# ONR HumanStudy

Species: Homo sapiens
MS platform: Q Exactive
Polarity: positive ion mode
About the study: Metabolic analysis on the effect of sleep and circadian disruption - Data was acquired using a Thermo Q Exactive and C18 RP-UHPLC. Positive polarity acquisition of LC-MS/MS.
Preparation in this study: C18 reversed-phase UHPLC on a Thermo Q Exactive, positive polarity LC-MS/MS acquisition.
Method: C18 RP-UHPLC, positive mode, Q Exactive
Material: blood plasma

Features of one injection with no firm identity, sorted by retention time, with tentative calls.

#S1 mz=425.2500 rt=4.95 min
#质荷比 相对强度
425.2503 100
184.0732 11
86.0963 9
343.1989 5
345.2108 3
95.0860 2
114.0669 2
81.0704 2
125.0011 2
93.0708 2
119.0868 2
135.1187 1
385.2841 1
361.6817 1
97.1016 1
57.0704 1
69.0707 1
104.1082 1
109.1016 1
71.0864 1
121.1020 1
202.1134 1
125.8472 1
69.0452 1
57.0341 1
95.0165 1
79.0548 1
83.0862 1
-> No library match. No confident formula. Low-mass fragments fit 121.1020 C9H13+, 109.1016 C8H13+, 97.1016 C7H13+, 95.0860 C7H11+, 93.0708 C7H9+, 86.0963 C5H12N+, 83.0862 C6H11+, 81.0704 C6H9+, 79.0548 C6H7+, 71.0864 C5H11+, 69.0707 C5H9+, 69.0452 C3H5N2+, 57.0704 C4H9+, 57.0341 C3H5O+.

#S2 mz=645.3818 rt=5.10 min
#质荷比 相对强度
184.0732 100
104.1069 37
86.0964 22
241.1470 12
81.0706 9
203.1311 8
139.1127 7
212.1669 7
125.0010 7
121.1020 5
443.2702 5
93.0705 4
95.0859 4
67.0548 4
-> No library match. No confident formula. Low-mass fragments fit 104.1069 C5H14NO+, 86.0964 C5H12N+, 81.0706 C6H9+.

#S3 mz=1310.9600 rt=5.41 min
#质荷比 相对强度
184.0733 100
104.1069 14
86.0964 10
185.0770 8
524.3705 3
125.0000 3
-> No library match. No confident formula. Low-mass fragments fit 104.1069 C5H14NO+, 86.0964 C5H12N+.

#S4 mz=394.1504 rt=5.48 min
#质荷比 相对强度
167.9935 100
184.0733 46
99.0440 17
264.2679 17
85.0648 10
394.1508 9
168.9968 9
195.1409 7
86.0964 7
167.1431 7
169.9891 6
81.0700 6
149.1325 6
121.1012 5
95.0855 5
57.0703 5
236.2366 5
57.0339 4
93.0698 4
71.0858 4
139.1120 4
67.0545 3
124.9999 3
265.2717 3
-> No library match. No confident formula. Low-mass fragments fit 149.1325 C11H17+, 121.1012 C9H13+, 95.0855 C7H11+, 86.0964 C5H12N+, 81.0700 C6H9+.

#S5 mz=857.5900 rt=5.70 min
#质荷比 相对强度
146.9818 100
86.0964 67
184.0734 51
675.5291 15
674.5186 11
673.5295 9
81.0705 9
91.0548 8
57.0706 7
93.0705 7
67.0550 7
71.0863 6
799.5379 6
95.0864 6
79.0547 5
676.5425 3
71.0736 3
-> Likely the lipid PC 40:6 (C48H84NO8P, [M+Na]+). What was isolated is the M+1 isotope of that ion.

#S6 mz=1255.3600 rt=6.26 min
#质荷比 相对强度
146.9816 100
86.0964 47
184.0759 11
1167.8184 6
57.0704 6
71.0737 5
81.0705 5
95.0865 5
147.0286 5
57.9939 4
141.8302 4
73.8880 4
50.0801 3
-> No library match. No confident formula. Low-mass fragments fit 86.0964 C5H12N+, 81.0705 C6H9+, 57.0704 C4H9+.

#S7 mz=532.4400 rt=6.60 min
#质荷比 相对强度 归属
153.0909 100 C9H13O2+
231.1376 98 C15H19O2+
85.0648 51 C5H9O+
135.0804 45 C9H11O+
151.0753 36 C9H11O2+
265.2521 18 C18H33O+
232.1414 14
213.1270 14 C15H17O+
81.0706 12 C6H9+
417.3430 11
93.0707 9 C7H9+
154.0963 9
175.0775 7
447.3536 7
249.1504 6
95.0859 4 C7H11+
189.0929 4
109.1022 4
175.1138 4
205.1254 3
-> Likely formula C33H54O4 ([M+NH4]+, ion C33H58NO4+).

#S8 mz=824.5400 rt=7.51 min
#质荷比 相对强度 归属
184.0735 100 C5H15NO4P+
86.0964 34 C5H12N+
162.9558 17
146.9817 16
185.0773 10
125.0014 5
-> Tentative composition C45H79NO10P+.

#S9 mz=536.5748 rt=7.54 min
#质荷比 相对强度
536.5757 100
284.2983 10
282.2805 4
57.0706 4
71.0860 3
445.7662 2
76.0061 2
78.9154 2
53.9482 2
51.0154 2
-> Tentative composition C36H74NO+.

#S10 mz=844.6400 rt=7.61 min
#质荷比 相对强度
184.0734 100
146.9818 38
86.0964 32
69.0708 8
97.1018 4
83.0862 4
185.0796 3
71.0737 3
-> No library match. No confident formula. Low-mass fragments fit 86.0964 C5H12N+, 69.0708 C5H9+.
